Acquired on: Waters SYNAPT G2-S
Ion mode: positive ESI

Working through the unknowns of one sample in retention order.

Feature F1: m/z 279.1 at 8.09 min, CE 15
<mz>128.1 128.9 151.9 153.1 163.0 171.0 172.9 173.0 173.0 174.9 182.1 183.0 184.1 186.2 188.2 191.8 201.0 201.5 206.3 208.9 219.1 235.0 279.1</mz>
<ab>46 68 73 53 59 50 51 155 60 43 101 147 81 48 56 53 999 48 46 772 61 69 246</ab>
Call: Composition C18H16OP+; not identified further. This scan alone may not settle the call.

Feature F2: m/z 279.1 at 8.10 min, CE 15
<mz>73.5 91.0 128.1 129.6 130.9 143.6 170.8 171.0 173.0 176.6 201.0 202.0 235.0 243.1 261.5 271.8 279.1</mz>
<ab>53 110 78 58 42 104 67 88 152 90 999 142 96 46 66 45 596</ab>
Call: Composition C18H16OP+; not identified further. This scan alone may not settle the call.

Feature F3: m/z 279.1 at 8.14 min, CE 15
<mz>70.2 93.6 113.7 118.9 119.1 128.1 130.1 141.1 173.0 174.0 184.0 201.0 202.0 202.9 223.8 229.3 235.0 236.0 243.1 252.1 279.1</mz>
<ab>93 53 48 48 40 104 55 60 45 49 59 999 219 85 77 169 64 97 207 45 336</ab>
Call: Composition C18H16OP+; not identified further. This scan alone may not settle the call.

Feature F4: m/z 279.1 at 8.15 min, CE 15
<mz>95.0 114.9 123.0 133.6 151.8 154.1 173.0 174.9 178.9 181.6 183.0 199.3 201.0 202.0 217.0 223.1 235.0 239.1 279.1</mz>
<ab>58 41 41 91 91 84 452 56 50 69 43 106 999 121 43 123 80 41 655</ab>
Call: Composition C18H16OP+; not identified further. This scan alone may not settle the call.

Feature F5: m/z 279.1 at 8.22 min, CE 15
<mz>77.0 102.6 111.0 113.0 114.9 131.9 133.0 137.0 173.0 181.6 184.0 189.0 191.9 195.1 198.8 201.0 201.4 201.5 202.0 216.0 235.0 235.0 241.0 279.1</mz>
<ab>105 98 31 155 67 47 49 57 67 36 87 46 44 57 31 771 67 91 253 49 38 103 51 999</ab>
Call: Composition C18H16OP+; not identified further. This scan alone may not settle the call.

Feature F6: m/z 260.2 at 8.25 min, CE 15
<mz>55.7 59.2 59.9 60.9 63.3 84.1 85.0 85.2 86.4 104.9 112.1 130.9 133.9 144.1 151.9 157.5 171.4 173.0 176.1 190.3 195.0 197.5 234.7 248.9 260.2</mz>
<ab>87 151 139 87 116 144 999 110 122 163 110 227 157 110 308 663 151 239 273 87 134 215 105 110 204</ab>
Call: Ion formula probably C13H26NO4+. This spectrum alone may not be enough to confirm it.

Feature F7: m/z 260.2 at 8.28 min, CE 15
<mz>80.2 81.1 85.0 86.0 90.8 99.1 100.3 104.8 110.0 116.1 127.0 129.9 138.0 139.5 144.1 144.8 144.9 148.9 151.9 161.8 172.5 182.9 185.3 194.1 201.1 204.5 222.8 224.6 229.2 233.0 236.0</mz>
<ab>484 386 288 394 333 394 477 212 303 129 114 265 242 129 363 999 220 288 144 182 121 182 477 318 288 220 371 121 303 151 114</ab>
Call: Ion formula probably C13H26NO4+. This spectrum alone may not be enough to confirm it.

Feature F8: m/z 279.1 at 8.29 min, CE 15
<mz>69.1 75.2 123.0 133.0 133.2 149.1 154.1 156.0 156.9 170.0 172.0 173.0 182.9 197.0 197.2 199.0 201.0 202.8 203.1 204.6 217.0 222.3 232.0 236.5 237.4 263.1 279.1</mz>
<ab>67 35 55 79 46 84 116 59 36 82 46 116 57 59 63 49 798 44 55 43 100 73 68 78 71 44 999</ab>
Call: Composition C18H16OP+; not identified further. This scan alone may not settle the call.

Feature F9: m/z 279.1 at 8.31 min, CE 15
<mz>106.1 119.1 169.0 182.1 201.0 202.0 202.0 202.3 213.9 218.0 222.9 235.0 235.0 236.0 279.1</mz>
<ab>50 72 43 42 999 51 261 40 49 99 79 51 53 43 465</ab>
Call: Composition C18H16OP+; not identified further. This scan alone may not settle the call.

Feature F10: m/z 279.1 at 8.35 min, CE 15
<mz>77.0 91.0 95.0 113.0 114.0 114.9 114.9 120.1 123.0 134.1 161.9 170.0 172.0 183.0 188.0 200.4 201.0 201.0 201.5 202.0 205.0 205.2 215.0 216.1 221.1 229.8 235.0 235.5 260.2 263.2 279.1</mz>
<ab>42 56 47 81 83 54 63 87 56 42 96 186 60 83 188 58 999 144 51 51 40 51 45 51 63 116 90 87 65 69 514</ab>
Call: Composition C18H16OP+; not identified further. This scan alone may not settle the call.

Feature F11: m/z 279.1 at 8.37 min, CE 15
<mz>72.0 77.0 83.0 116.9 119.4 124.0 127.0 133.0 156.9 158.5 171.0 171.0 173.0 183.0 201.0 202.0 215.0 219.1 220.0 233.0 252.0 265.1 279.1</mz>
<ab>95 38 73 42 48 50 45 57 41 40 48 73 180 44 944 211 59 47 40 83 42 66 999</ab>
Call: Composition C18H16OP+; not identified further. This scan alone may not settle the call.

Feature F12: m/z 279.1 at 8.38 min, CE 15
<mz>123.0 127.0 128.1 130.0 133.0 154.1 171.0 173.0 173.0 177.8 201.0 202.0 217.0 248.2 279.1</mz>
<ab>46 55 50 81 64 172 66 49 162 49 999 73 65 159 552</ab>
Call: Composition C18H16OP+; not identified further. This scan alone may not settle the call.

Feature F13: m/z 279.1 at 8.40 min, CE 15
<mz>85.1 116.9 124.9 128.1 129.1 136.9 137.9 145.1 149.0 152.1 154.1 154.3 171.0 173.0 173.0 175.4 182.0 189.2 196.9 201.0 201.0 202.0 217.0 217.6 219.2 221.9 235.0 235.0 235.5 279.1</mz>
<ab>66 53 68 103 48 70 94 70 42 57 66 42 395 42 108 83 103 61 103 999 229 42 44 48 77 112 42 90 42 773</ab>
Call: Composition C18H16OP+; not identified further. This scan alone may not settle the call.

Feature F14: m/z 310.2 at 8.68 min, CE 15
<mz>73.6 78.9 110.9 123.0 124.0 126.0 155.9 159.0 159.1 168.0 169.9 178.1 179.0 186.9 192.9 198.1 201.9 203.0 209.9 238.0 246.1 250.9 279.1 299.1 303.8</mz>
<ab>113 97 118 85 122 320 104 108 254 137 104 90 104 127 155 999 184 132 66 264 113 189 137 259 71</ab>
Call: Ion formula probably C15H29NNaO4+. Another ion of the same compound would help confirm this.

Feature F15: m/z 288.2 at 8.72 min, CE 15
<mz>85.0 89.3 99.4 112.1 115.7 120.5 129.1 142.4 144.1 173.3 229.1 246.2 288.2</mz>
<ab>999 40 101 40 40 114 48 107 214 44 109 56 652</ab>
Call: Ion formula probably C15H30NO4+. This scan alone may not settle the call.

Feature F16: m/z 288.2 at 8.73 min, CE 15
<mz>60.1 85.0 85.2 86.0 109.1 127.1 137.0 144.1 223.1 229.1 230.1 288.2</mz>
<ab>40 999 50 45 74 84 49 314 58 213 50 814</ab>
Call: Ion formula probably C15H30NO4+. This scan alone may not settle the call.
